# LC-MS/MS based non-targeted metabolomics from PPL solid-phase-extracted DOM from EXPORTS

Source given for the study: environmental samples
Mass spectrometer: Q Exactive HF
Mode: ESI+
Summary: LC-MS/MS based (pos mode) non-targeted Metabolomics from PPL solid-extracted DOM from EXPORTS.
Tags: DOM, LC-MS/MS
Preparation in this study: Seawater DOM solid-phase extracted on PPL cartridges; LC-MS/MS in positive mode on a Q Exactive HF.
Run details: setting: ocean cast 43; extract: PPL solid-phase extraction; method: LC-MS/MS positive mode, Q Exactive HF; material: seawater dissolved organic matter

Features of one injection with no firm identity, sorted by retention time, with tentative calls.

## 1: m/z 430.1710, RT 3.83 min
m/z 74.0970|999; 216.9418|145; 57.0706|109 "C4H9+"; 87.0443|72 "C4H7O2+"; 349.1266|41; 303.3081|38; 331.1171|34; 303.3435|32; 395.1324|30; 153.0542|30; 289.1084|27; 377.1232|27; 229.0854|27; 303.1236|26; 185.0959|24; 307.1164|20
Best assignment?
Ion formula probably C19H28NO10+. Estimated probability 0.50.

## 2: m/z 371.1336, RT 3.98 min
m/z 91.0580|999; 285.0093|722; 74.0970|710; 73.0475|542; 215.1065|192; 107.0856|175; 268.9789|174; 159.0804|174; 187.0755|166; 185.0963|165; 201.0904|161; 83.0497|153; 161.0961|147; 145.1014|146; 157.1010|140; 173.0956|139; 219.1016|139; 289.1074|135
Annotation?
Ion formula probably C17H23O9+. This spectrum alone may not be enough to confirm it.

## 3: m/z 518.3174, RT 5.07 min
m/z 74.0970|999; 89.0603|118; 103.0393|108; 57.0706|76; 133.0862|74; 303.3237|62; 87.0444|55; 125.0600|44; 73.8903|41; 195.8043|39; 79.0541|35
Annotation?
Tentative formulas, best first: C22H48NO12+ (score 0.62, explains 74%). Under C22H48NO12+: peaks explained: 133.0862 C6H13O3+, 125.0600 C7H9O2+, 103.0393 C4H7O3+, 89.0603 C4H9O2+, 87.0444 C4H7O2+, 57.0706 C4H9+. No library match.

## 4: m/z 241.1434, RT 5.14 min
m/z 58.0658|999; 83.0861|823 "C6H11+"; 109.1016|571 "C8H13+"; 113.0235|315 "C5H5O3+"; 123.1170|271 "C9H15+"; 81.0704|264 "C6H9+"; 111.0809|225 "C7H11O+"; 137.0963|187 "C9H13O+"; 195.1186|155; 55.0549|155 "C4H7+"; 85.0654|146 "C5H9O+"; 69.0705|135 "C5H9+"; 67.0549|129 "C5H7+"; 197.1172|105 "C11H17O3+ (loss of C2H4O)"; 181.0858|100 "C10H13O3+ (loss of C3H8O)"; 223.1329|96 "C13H19O3+ (loss of H2O)"; 93.0704|96 "C7H9+"; 107.0861|95 "C8H11+"
Best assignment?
The ion is C13H21O4+. Estimated probability 1.00.

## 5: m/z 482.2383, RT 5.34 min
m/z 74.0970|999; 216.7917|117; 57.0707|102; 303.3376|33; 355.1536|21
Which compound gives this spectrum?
Low-mass fragments fit 74.0970 C4H12N+. Tentative formulas, best first: C24H36NO9+ (score 0.19, explains 38%). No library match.

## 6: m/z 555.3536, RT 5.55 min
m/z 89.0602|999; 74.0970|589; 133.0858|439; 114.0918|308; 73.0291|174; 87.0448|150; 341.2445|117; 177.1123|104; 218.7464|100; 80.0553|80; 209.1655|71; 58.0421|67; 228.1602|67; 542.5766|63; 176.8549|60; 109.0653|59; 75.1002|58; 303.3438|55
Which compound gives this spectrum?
Low-mass fragments fit 114.0918 C6H12NO+, 109.0653 C7H9O+, 89.0602 C4H9O2+, 87.0448 C4H7O2+, 74.0970 C4H12N+, 73.0291 C3H5O2+. Formula: undetermined. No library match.

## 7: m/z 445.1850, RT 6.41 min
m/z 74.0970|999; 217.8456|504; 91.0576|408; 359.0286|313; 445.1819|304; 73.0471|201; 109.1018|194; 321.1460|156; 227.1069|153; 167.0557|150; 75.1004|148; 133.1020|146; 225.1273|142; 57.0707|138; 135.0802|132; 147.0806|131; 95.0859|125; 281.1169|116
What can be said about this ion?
Low-mass fragments fit 147.0806 C10H11O+, 133.1020 C10H13+, 109.1018 C8H13+, 95.0859 C7H11+, 74.0970 C4H12N+. Formula: undetermined. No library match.

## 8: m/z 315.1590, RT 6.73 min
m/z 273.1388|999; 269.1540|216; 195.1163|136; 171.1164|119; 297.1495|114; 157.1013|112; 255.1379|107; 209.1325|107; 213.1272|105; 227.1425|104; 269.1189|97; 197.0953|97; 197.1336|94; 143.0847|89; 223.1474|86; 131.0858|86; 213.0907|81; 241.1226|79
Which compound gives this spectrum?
The ion is C19H23O4+.

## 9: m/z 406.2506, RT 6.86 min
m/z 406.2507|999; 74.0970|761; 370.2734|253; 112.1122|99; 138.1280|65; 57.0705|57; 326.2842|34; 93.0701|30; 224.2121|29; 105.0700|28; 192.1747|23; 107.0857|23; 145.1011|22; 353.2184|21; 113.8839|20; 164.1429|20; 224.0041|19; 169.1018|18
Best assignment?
Low-mass fragments fit 138.1280 C9H16N+, 112.1122 C7H14N+, 74.0970 C4H12N+, 57.0705 C4H9+. Formula: undetermined. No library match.

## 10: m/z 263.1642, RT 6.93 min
m/z 263.1646|999 "precursor"; 217.7649|283; 161.0964|281 "C11H13O+"; 147.0805|271 "C10H11O+"; 119.0854|219 "C9H11+"; 189.0906|200 "C12H13O2+ (loss of C4H10O)"; 133.1013|184 "C10H13+"; 217.1220|169 "C14H17O2+ (loss of C2H6O)"; 105.0701|160 "C8H9+"; 203.1431|152 "C14H19O+ (loss of C2H4O2)"; 245.1540|151 "C16H21O2+ (loss of H2O)"; 207.1008|150; 159.1171|150 "C12H15+"; 157.1011|138 "C12H13+"; 203.1063|133 "C13H15O2+ (loss of C3H8O)"; 175.1115|123 "C12H15O+ (loss of C4H8O2)"; 171.1172|109 "C13H15+ (loss of C3H8O3)"; 135.0803|106 "C9H11O+"
What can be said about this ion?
The ion is C16H23O3+. Estimated probability 1.00.

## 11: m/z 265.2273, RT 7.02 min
m/z 192.1381|999 "C12H18NO+ (loss of C4H11N)"; 119.0496|440 "C8H7O+"; 74.0969|353 "C4H12N+"; 128.1069|286 "C7H14NO+"; 119.0859|193 "C9H11+"; 121.1013|187 "C9H13+"; 129.1105|159; 247.1332|145; 133.1014|140 "C10H13+"; 219.1373|134; 147.1167|134 "C11H15+"; 109.1014|126 "C8H13+"; 145.1013|117 "C11H13+"; 81.0704|114 "C6H9+"; 105.0705|100 "C8H9+"; 109.0654|99 "C7H9O+"; 95.0859|95 "C7H11+"; 173.1324|94 "C13H17+ (loss of C3H12N2O)"
What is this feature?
Ion formula probably C16H29N2O+. This ion alone may not settle the call. Estimated probability 0.59.

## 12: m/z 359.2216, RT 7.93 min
m/z 193.0859|999 "C11H13O3+"; 107.0860|362 "C8H11+"; 74.0970|248; 165.1272|198 "C11H17O+"; 224.2153|125; 95.0858|116 "C7H11+"; 211.1114|106 "C15H15O+"; 313.1790|106; 157.1010|97 "C12H13+"; 341.2156|95; 225.1265|90; 93.0700|89 "C7H9+"; 283.1679|87; 135.0809|86 "C9H11O+"; 313.2178|86 "C21H29O2+ (loss of CH2O2)"; 121.1014|85 "C9H13+"; 159.1172|80 "C12H15+"; 145.1014|74 "C11H13+"
Which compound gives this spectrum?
Ion C22H31O4+, likely [M+H]+ of C22H30O4; structure open. Estimated probability 0.85.
Possible structures for C22H30O4 [M+H]+ (probability): Canrenoic acid, CC12CCC(=O)C=C1C=CC1C2CCC2(C)C1CCC2(O)CCC(=O)O: 0.44 | 13-epi-13-J4-NeuroP, CCC1C(=O)C=CC1C=CC(O)CC=CCC=CCC=CCCC(=O)O: 0.08 | something else: 0.48

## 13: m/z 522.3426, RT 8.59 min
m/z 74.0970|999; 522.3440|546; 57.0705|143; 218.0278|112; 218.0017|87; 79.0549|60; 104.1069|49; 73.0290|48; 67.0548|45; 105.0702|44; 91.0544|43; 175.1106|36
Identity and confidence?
Low-mass fragments fit 79.0549 C6H7+, 74.0970 C4H12N+, 57.0705 C4H9+. Formula: undetermined. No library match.

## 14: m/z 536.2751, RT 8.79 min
m/z 74.0970|999 "C4H12N+"; 57.0706|103 "C4H9+"; 299.0612|56; 104.1073|54 "C5H14NO+"; 477.2018|45 "C23H35NaO7P+ (loss of C3H9N)"; 303.3386|41; 228.2016|40; 452.2960|34; 75.1002|30
What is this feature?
Tentatively the lipid LPC 18:5 (C26H44NO7P, [M+Na]+). This ion alone may not settle the call. Estimated probability 0.60.

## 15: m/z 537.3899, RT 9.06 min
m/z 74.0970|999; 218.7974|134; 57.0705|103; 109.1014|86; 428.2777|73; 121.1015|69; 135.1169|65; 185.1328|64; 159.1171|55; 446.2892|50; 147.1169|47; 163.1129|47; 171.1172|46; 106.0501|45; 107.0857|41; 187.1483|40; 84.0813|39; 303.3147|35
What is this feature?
Tentative formulas, best first: C30H53N2O6+ (score 0.69, explains 70%). Under C30H53N2O6+: fragments: 187.1483 C14H19+, 185.1328 C14H17+, 171.1172 C13H15+, 163.1129 C11H15O+, 159.1171 C12H15+, 147.1169 C11H15+, 135.1169 C10H15+, 121.1015 C9H13+, 109.1014 C8H13+, 107.0857 C8H11+, 106.0501 C3H8NO3+, 74.0970 C4H12N+, 57.0705 C4H9+. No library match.
